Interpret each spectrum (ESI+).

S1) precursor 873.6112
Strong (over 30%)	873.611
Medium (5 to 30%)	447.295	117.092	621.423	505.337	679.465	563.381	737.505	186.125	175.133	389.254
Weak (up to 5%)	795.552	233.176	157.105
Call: Fragments with one fitting formula: 117.092 C6H13O2+. Elutes at 10.2 min.

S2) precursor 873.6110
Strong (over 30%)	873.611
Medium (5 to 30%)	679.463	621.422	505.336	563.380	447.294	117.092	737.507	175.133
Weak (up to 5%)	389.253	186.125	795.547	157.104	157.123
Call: Fragments with one fitting formula: 157.123 C9H17O2+, 117.092 C6H13O2+. Elutes at 10.2 min.

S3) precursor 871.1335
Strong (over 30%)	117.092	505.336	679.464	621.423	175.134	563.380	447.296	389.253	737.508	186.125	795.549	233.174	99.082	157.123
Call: Fragments with one fitting formula: 157.123 C9H17O2+, 117.092 C6H13O2+. Elutes at 10.3 min.

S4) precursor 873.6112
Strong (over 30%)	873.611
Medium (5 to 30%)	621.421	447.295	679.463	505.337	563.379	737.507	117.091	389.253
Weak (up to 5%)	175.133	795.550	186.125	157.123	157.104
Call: Fragments with one fitting formula: 157.123 C9H17O2+, 117.091 C6H13O2+. Elutes at 10.3 min.

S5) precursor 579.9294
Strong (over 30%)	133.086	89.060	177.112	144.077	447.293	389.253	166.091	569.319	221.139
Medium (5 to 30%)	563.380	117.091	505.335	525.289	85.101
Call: Fragments with one fitting formula: 133.086 C6H13O3+, 89.060 C4H9O2+, 85.101 C6H13+. Often a marker: 133.086 (polyethylene glycol unit), 89.060 (polyethylene glycol unit); isomers are possible. Elutes at 10.4 min.

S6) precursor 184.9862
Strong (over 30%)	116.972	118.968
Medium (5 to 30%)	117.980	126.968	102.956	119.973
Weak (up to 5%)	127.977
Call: Reads as inorganic or metal-containing ion. Confidence 0.80. Elutes at 10.4 min.

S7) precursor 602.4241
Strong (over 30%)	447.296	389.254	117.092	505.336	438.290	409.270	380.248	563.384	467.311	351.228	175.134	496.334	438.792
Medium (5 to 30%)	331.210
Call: No confident match or formula. Elutes at 10.5 min.

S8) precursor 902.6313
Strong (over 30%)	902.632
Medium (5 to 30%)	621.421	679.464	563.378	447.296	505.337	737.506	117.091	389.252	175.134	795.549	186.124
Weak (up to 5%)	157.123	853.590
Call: Fragments with one fitting formula: 157.123 C9H17O2+, 117.091 C6H13O2+. Elutes at 10.5 min.

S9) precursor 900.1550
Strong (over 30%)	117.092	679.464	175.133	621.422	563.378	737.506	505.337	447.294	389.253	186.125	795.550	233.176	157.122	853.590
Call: Fragments with one fitting formula: 117.092 C6H13O2+. Elutes at 10.5 min.

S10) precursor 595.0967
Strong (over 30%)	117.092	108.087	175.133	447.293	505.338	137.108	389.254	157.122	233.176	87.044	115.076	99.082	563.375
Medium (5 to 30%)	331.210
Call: Fragments with one fitting formula: 137.108 C8H13N2+, 117.092 C6H13O2+, 115.076 C6H11O2+, 87.044 C4H7O2+. Elutes at 10.5 min.

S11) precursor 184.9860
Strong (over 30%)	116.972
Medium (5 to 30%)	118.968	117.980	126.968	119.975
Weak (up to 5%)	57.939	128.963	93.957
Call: Reads as inorganic or metal-containing ion. Confidence 0.80. Elutes at 10.6 min.

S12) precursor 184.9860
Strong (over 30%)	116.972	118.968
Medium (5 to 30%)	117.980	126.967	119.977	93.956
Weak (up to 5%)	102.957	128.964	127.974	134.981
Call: Reads as inorganic or metal-containing ion. Confidence 0.80. Elutes at 10.7 min.

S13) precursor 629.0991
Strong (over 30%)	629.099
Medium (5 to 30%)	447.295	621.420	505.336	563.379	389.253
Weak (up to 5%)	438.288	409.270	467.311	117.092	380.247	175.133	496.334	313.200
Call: Fragments with one fitting formula: 117.092 C6H13O2+. Elutes at 10.8 min.

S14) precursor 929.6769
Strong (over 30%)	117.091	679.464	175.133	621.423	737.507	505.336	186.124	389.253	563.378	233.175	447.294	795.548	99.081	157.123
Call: Fragments with one fitting formula: 157.123 C9H17O2+, 117.091 C6H13O2+, 99.081 C6H11O+. Elutes at 10.8 min.

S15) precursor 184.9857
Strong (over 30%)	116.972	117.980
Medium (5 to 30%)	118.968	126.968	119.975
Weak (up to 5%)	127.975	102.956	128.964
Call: Reads as inorganic or metal-containing ion. Confidence 0.80. Elutes at 10.8 min.

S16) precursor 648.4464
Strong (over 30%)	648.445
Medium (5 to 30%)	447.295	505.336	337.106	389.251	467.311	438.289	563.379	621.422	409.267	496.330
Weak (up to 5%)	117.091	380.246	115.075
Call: Fragments with one fitting formula: 117.091 C6H13O2+. Elutes at 10.9 min.

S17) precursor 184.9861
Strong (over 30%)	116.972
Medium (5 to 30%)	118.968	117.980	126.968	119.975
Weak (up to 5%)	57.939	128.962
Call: Reads as inorganic or metal-containing ion. Confidence 0.80. Elutes at 10.9 min.

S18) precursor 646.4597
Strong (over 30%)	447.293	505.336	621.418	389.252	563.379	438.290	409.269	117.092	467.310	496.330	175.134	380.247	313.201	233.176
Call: Fragments with one fitting formula: 117.092 C6H13O2+. Elutes at 10.9 min.

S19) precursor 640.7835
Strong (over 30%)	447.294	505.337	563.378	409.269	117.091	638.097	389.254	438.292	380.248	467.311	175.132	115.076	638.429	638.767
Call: Fragments with one fitting formula: 117.091 C6H13O2+, 115.076 C6H11O2+. Elutes at 11.0 min.

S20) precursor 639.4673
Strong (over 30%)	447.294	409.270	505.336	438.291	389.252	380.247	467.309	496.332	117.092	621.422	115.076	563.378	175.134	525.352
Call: Fragments with one fitting formula: 115.076 C6H11O2+. Elutes at 11.0 min.

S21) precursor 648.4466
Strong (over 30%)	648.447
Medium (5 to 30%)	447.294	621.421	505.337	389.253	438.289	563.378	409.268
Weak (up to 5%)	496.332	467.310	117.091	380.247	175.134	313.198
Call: Fragments with one fitting formula: 117.091 C6H13O2+. Elutes at 11.0 min.

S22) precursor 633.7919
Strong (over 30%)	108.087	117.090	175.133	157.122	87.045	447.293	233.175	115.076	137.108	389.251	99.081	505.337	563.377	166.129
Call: Fragments with one fitting formula: 137.108 C8H13N2+, 115.076 C6H11O2+, 99.081 C6H11O+, 87.045 C4H7O2+. Elutes at 11.0 min.

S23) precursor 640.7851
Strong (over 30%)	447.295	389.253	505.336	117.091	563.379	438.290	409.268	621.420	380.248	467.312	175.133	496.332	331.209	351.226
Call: Unknown. Elutes at 11.0 min.

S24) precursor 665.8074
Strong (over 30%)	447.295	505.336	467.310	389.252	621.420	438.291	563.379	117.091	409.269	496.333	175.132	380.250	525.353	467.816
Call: Fragments with one fitting formula: 117.091 C6H13O2+. Elutes at 11.2 min.

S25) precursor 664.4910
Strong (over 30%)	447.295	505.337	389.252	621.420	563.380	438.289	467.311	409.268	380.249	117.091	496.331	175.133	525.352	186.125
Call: Fragments with one fitting formula: 117.091 C6H13O2+. Elutes at 11.2 min.

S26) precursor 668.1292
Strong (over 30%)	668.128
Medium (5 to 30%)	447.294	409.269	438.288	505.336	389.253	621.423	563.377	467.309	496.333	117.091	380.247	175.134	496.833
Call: Fragments with one fitting formula: 117.091 C6H13O2+. Elutes at 11.2 min.

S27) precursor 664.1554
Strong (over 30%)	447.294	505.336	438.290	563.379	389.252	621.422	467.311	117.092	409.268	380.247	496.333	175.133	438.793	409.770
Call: Fragments with one fitting formula: 117.092 C6H13O2+. Elutes at 11.2 min.

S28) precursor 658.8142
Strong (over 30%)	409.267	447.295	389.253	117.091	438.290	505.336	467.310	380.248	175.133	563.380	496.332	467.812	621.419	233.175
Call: Fragments with one fitting formula: 117.091 C6H13O2+. Elutes at 11.2 min.

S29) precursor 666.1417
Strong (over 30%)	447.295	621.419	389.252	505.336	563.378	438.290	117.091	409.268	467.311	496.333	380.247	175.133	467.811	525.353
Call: Fragments with one fitting formula: 117.091 C6H13O2+. Elutes at 11.3 min.

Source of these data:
Source: Homo sapiens
Acquired on: maXis
Study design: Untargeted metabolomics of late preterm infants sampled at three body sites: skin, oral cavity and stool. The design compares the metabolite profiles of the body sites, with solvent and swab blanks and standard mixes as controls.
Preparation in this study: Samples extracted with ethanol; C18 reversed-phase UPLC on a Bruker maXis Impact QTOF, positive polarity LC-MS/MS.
Run details: clinical group: healthy late preterm infant; material: oral cavity swab; method: C18 RP-UPLC maXis Impact positive mode
Tags: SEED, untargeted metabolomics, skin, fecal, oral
